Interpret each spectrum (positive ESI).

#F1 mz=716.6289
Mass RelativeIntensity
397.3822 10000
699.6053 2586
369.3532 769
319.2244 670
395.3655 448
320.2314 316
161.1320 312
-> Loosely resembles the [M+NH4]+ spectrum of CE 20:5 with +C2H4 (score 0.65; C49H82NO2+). Neutral losses: NH3 to 699.6053. Retention time: 573 s.

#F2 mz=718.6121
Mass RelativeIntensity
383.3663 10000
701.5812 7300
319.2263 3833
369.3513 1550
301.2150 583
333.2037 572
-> Ion C48H80NO3+, likely [M+NH4]+ of C48H76O3; structure open. Retention time: 575 s.
Peak assignments: 383.3663: C28H47+; 369.3513: C27H45+; 319.2263: C20H31O3+; 301.2150: C20H29O2+
Chance of each structure for C48H76O3 [M+NH4]+: CCCCCC(=O)C=CC=CCC=CCC=CCCCC(=O)OC1CCC2(C)C(=CCC3C2CCC2(C)C(C(C)CCC(C)C(C)C)CCC32)C1 (in silico): 0.08; CCCCCC=CCC=CCC=CC=CC(=O)CCCC(=O)OC1CCC2(C)C(=CCC3C2CCC2(C)C(C(C)CCC(C)C(C)C)CCC32)C1 (in silico): 0.07; not listed: 0.85

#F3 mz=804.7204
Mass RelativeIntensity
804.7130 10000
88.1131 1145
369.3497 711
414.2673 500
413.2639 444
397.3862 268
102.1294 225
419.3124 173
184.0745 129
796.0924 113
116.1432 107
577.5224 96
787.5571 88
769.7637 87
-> Fragments with one fitting formula: 116.1432 C7H18N+, 88.1131 C5H14N+. Retention time: 576 s.

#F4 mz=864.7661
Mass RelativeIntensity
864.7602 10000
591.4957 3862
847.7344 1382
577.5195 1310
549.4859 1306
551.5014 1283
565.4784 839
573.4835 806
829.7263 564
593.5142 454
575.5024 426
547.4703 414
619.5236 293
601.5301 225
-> Ion formula probably C53H102NO7+. Retention time: 578 s.
Peak assignments: 864.7602: C53H102NO7+ (precursor); 847.7344: C53H99O7+ loss of NH3; 829.7263: C53H97O6+ loss of H2O + NH3; 593.5142: C37H69O5+; 591.4957: C37H67O5+; 577.5195: C37H69O4+; 575.5024: C37H67O4+; 551.5014: C35H67O4+; 549.4859: C35H65O4+; 547.4703: C35H63O4+

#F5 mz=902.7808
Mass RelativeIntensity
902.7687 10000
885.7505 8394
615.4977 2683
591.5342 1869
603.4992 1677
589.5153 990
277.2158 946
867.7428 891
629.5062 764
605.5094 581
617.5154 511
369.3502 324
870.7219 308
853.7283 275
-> Ion formula probably C56H104NO7+. Retention time: 579 s.
Peak assignments: 885.7505: C56H101O7+ loss of NH3; 867.7428: C56H99O6+ loss of H2O + NH3; 617.5154: C39H69O5+; 615.4977: C39H67O5+; 603.4992: C38H67O5+; 591.5342: C38H71O4+; 277.2158: C18H29O2+

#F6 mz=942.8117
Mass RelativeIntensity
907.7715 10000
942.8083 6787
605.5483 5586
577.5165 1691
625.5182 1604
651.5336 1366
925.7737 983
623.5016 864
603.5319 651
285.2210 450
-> Ion formula probably C59H108NO7+. Retention time: 579 s.
Peak assignments: 942.8083: C59H108NO7+ (precursor); 907.7715: C59H103O6+ loss of H2O + NH3; 625.5182: C41H69O4+; 605.5483: C39H73O4+; 603.5319: C39H71O4+; 577.5165: C37H69O4+; 285.2210: C20H29O+

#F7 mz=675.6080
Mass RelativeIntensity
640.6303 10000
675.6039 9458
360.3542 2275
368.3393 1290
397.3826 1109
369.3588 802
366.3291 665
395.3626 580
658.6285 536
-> Ion formula probably C47H79O2+. A better scan would help confirm this. Retention time: 580 s.

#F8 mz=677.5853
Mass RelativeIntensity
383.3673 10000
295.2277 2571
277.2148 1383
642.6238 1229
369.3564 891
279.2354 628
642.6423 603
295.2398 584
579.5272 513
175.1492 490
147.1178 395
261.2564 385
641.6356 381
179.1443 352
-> Ion formula probably C46H77O3+. A better scan would help confirm this. Retention time: 580 s.
Peak assignments: 383.3673: C28H47+; 295.2277: C18H31O3+; 277.2148: C18H29O2+; 175.1492: C13H19+

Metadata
Organism: Rattus norvegicus
Sample: method: reversed phase LC-QTOF; feeding state: Fed; material: plasma; time: 52 weeks of diet; treatment: ad libitum feeding; genotype: high capacity runner
Project: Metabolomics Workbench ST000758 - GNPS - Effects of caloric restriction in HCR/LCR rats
